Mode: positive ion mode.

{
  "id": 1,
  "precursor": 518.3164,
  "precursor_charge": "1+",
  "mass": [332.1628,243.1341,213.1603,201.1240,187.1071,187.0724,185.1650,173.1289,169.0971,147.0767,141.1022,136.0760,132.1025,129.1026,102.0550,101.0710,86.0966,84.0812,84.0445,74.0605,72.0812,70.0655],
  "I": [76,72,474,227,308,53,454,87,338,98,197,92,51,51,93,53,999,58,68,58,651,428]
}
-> Best ion formula, uncertain: C23H44N5O8+. (p = 0.52). Retention time: 1.4 min.
Peaks: 243.1341 C11H19N2O4+; 213.1603 C11H21N2O2+; 201.1240 C9H17N2O3+; 187.0724 C7H11N2O4+; 185.1650 C10H21N2O+; 173.1289 C8H17N2O2+; 169.0971 C8H13N2O2+; 147.0767 C5H11N2O3+; 141.1022 C7H13N2O+; 136.0760 C8H10NO+; 132.1025 C6H14NO2+; 129.1026 C6H13N2O+; 102.0550 C4H8NO2+; 101.0710 C4H9N2O+; 86.0966 C5H12N+; 84.0812 C5H10N+; 84.0445 C4H6NO+; 74.0605 C3H8NO+; 72.0812 C4H10N+; 70.0655 C4H8N+

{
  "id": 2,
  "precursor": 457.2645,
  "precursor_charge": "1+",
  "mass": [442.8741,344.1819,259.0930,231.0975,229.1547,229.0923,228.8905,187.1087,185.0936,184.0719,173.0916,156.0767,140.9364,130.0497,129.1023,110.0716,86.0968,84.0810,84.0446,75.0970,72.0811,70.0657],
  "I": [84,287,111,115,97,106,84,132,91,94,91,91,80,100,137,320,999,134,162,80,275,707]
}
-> Best ion formula, uncertain: C21H37N4O7+. Another ion of the same compound would help confirm this. (p = 0.74). Retention time: 1.7 min.
Peaks: 344.1819 C15H26N3O6+; 259.0930 C10H15N2O6+; 231.0975 C9H15N2O5+; 229.1547 C11H21N2O3+; 187.1087 C8H15N2O3+; 184.0719 C7H10N3O3+; 173.0916 C7H13N2O3+; 156.0767 C6H10N3O2+; 130.0497 C5H8NO3+; 129.1023 C6H13N2O+; 110.0716 C5H8N3+; 86.0968 C5H12N+; 84.0810 C5H10N+; 84.0446 C4H6NO+; 72.0811 C4H10N+; 70.0657 C4H8N+

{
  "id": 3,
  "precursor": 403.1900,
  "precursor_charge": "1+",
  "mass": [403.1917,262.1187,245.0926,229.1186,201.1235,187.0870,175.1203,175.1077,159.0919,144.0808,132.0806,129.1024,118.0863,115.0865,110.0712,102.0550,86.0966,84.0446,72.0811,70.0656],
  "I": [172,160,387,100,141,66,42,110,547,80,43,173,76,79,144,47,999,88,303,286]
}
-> Low-mass fragments fit 159.0919 C10H11N2+, 144.0808 C10H10N+, 129.1024 C6H13N2O+, 118.0863 C5H12NO2+, 115.0865 C5H11N2O+, 110.0712 C5H8N3+, 86.0966 C5H12N+, 84.0446 C4H6NO+, 72.0811 C4H10N+, 70.0656 C4H8N+. Commonly read as 159.0919 (tryptophan immonium), 86.0966 (leucine or isoleucine immonium), 70.0656 (proline immonium), though other structures fit. Retention time: 1.8 min.

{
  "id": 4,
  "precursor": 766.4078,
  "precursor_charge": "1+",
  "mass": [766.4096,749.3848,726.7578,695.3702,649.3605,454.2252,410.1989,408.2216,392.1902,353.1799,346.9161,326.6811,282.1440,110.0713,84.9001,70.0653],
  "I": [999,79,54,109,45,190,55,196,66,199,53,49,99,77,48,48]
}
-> Neutral losses: NH3 to 749.3848. Low-mass fragments fit 110.0713 C5H8N3+, 70.0653 C4H8N+. Commonly read as 110.0713 (histidine immonium), 70.0653 (proline immonium), though other structures fit. Retention time: 2.1 min.

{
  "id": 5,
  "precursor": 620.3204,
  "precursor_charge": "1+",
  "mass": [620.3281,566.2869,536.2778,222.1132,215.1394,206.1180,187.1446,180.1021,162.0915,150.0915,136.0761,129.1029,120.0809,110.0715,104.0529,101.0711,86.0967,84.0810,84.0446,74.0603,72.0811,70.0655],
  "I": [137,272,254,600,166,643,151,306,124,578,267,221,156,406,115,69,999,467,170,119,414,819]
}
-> Low-mass fragments fit 136.0761 C8H10NO+, 129.1029 C6H13N2O+, 120.0809 C8H10N+, 110.0715 C5H8N3+, 101.0711 C4H9N2O+, 86.0967 C5H12N+, 84.0810 C5H10N+, 84.0446 C4H6NO+, 74.0603 C3H8NO+, 72.0811 C4H10N+, 70.0655 C4H8N+. Commonly read as 136.0761 (tyrosine immonium), 120.0809 (phenylalanine immonium), 110.0715 (histidine immonium), though other structures fit. Retention time: 2.5 min.

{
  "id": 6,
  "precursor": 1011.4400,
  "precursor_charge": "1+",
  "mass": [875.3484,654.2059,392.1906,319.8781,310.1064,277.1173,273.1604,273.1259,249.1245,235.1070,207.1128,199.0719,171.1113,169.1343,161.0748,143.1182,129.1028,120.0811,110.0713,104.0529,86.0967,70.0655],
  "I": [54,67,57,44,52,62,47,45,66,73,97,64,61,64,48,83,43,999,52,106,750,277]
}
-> Low-mass fragments fit 169.1343 C9H17N2O+, 143.1182 C7H15N2O+, 120.0811 C8H10N+, 110.0713 C5H8N3+, 86.0967 C5H12N+, 70.0655 C4H8N+. Commonly read as 120.0811 (phenylalanine immonium), 86.0967 (leucine or isoleucine immonium), 70.0655 (proline immonium), though other structures fit. Retention time: 3.4 min.

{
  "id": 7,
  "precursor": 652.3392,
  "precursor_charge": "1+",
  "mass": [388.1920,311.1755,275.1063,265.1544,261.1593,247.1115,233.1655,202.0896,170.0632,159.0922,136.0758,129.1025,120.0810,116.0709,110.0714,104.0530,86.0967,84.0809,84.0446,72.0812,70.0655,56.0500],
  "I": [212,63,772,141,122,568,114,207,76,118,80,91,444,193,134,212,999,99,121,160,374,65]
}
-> Low-mass fragments fit 159.0922 C10H11N2+, 129.1025 C6H13N2O+, 120.0810 C8H10N+, 116.0709 C5H10NO2+, 110.0714 C5H8N3+, 86.0967 C5H12N+, 84.0809 C5H10N+, 84.0446 C4H6NO+, 72.0812 C4H10N+, 70.0655 C4H8N+, 56.0500 C3H6N+. Commonly read as 120.0810 (phenylalanine immonium), 86.0967 (leucine or isoleucine immonium), 70.0655 (proline immonium), though other structures fit. Retention time: 3.7 min.

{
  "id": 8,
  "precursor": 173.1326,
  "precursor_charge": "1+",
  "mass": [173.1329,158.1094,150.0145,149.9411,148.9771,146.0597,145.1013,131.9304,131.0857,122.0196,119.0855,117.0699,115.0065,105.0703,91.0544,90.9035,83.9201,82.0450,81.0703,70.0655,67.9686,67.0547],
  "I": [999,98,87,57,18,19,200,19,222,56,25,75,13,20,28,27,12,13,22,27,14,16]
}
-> Neutral losses: C2H4 to 145.1013, C3H6 to 131.0857, C4H8 to 117.0699. Low-mass fragments fit 145.1013 C11H13+, 131.0857 C10H11+, 119.0855 C9H11+, 117.0699 C9H9+, 105.0703 C8H9+, 91.0544 C7H7+, 81.0703 C6H9+, 67.0547 C5H7+. Retention time: 4.7 min.

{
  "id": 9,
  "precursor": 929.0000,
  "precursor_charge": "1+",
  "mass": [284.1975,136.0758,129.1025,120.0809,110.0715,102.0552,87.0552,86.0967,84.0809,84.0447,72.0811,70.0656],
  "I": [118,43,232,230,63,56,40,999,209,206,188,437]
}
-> Low-mass fragments fit 129.1025 C6H13N2O+, 120.0809 C8H10N+, 110.0715 C5H8N3+, 102.0552 C4H8NO2+, 86.0967 C5H12N+, 84.0809 C5H10N+, 84.0447 C4H6NO+, 72.0811 C4H10N+, 70.0656 C4H8N+. Commonly read as 120.0809 (phenylalanine immonium), 86.0967 (leucine or isoleucine immonium), 84.0809 (lysine or pipecolate immonium), though other structures fit. Retention time: 4.8 min.

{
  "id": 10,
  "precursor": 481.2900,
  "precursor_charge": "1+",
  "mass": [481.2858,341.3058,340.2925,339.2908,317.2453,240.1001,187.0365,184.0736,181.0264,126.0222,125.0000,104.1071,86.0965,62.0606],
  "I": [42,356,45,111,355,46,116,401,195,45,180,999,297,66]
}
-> Low-mass fragments fit 104.1071 C5H14NO+, 86.0965 C5H12N+, 62.0606 C2H8NO+. Commonly read as 104.1071 (choline), though other structures fit. Retention time: 6.9 min.

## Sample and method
Organism or sample type: Mus musculus
Instrument: Q Exactive
Study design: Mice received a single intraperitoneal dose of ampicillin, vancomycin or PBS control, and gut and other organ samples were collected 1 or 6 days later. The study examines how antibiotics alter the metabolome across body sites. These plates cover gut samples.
Extract: methanol-water (1:1)
Method: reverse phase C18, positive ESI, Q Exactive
Material: colon
Title: ABX 3D Mouse Plates 1-16
Accession: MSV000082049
